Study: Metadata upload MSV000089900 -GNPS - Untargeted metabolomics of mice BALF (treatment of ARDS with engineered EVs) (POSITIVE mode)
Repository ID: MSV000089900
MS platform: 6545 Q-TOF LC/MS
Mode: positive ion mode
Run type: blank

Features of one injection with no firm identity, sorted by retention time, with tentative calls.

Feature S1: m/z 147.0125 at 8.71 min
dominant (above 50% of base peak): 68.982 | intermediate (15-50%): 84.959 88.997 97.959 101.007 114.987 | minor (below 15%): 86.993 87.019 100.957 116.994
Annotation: Likely inorganic or metal-containing ion. (p = 0.80)

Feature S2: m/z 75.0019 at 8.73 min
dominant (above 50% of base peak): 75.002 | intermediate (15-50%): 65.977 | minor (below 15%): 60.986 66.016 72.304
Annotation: Best ion formula, uncertain: CH3N2S+. This ion alone may not settle the call.

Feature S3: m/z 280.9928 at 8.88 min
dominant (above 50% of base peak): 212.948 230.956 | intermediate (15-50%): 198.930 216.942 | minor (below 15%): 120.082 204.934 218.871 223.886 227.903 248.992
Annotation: Likely inorganic or metal-containing ion. (p = 0.80)

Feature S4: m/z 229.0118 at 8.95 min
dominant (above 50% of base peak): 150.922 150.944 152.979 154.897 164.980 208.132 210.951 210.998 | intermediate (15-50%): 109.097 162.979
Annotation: No formula scored well. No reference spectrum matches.

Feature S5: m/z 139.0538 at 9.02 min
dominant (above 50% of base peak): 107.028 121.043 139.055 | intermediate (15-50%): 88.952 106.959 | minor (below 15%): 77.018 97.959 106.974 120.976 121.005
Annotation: Mass differences fit H2O to 121.043, CH4O to 107.028. No formula scored well. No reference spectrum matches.

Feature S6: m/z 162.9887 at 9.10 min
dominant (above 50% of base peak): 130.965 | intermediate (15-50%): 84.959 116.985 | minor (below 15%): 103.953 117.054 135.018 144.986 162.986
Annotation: Likely inorganic or metal-containing ion. (p = 0.80)

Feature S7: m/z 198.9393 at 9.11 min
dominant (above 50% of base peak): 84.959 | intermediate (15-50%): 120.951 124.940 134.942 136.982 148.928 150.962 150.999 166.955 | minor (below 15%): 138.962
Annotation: Mass differences fit C2H2O3 to 124.940. No formula scored well. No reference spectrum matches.

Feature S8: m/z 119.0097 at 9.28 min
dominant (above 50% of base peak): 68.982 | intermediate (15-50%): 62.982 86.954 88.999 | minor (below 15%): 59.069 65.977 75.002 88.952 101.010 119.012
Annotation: Likely inorganic or metal-containing ion. (p = 0.80)

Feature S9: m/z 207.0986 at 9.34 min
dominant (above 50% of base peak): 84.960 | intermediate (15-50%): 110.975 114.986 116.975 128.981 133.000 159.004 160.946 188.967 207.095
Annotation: No formula scored well. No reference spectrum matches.

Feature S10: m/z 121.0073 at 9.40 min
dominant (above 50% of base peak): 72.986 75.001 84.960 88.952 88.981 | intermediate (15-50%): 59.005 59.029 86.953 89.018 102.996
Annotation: Mass differences fit H2O to 102.996, CH4O to 88.981, CH2O2 to 75.001. No formula scored well. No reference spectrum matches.

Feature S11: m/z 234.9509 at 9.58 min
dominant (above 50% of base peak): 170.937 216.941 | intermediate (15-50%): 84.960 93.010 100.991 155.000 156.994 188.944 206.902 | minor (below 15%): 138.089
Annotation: Mass differences fit H2O to 216.941, CH2O2 to 188.944. No formula scored well. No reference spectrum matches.

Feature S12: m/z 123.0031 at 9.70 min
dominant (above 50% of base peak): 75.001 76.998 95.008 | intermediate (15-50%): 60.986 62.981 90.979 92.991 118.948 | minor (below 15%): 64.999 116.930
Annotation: Likely inorganic or metal-containing ion. A better scan would help confirm this. (p = 0.75)

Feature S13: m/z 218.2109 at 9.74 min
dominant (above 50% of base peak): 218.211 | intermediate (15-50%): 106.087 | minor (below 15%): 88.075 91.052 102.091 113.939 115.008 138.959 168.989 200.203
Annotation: Ion C12H28NO2+, likely [M+H]+ of C12H27NO2; structure open.

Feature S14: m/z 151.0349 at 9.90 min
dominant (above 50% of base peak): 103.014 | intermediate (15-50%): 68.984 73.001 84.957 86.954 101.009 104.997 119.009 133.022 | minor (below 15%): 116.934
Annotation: Mass differences fit CH4O to 119.009. Formula candidates: C3H7N2O5+ (31% of fragment height). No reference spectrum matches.

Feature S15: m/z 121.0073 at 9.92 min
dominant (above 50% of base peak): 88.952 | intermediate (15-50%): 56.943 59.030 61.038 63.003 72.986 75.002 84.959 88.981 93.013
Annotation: Likely inorganic or metal-containing ion. A better scan would help confirm this. (p = 0.75)

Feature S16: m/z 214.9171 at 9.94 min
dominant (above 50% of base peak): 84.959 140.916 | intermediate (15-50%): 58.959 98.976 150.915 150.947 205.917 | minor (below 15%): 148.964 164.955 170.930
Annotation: Likely inorganic or metal-containing ion. A better scan would help confirm this. (p = 0.74)

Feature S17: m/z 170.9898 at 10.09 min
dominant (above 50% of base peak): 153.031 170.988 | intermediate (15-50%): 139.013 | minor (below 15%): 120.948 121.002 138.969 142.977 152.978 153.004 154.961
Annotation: Reads as calcium adduct ion (CaC4H7N2OS+). (p = 0.69)

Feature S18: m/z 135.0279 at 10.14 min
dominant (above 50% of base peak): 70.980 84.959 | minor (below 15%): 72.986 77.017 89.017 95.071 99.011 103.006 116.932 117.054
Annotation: Likely inorganic or metal-containing ion. (p = 0.80)

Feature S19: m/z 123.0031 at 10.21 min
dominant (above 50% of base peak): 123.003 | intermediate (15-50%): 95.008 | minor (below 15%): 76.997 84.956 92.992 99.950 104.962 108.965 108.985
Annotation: Likely inorganic or metal-containing ion. A better scan would help confirm this. (p = 0.65)

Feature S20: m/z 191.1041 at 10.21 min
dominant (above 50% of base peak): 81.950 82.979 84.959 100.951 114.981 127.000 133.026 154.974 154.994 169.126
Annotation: Best ion formula, uncertain: C10H16NaO2+. Possibly formed in the source. Some main peaks are unassigned, so the spectrum may be mixed.

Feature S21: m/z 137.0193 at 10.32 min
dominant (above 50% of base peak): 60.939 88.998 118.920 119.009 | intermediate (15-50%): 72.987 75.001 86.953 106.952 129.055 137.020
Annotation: Likely inorganic or metal-containing ion. (p = 0.80)

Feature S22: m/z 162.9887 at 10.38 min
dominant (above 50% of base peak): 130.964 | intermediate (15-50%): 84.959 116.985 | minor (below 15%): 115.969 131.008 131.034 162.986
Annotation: Likely inorganic or metal-containing ion. (p = 0.80)

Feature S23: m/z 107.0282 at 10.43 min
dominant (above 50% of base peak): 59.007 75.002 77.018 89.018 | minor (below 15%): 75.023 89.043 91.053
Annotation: Mass differences fit H2O to 89.018, CH2O to 77.018, CH4O to 75.002. No formula scored well. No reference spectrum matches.

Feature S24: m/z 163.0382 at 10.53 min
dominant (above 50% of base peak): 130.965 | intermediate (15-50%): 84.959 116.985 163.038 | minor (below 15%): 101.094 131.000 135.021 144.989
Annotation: Likely inorganic or metal-containing ion. (p = 0.80)

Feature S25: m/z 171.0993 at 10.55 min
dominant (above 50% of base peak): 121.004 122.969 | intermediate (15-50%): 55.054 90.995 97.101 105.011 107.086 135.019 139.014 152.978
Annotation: No formula scored well. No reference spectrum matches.

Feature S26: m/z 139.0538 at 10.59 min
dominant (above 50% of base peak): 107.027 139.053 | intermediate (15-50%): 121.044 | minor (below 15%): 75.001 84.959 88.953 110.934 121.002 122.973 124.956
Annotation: Mass differences fit H2O to 121.044, CH4O to 107.027. Formula candidates: C3H11N2O2S+ (35% of fragment height). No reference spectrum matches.

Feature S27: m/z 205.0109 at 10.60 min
dominant (above 50% of base peak): 172.985 [C2H6O7P+ (loss of CH4O)] 205.011 [precursor] | intermediate (15-50%): 187.000 [C3H8O7P+ (loss of H2O)] | minor (below 15%): 84.961 135.012 154.975 [C2H4O6P+ (loss of CH6O2)] 158.973 176.960 188.095 188.974
Annotation: Best ion formula, uncertain: C3H10O8P+. This ion alone may not settle the call. (p = 0.64)

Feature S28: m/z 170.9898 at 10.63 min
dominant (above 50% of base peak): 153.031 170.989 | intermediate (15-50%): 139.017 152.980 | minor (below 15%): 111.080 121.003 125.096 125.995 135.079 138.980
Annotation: Reads as calcium adduct ion (CaC4H7N2OS+). (p = 0.69)

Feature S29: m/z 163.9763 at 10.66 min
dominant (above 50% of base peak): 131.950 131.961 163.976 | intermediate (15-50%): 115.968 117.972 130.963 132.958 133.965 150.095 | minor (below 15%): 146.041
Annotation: Mass differences fit CH2O to 133.965, CH4O to 131.950, CH2O2 to 117.972. No formula scored well. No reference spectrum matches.

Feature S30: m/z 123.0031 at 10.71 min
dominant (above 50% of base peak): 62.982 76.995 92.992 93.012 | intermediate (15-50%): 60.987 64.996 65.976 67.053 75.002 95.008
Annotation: Mass differences fit CO to 95.008, CH2O to 92.992, C2H4O2 to 62.982. No formula scored well. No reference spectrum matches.
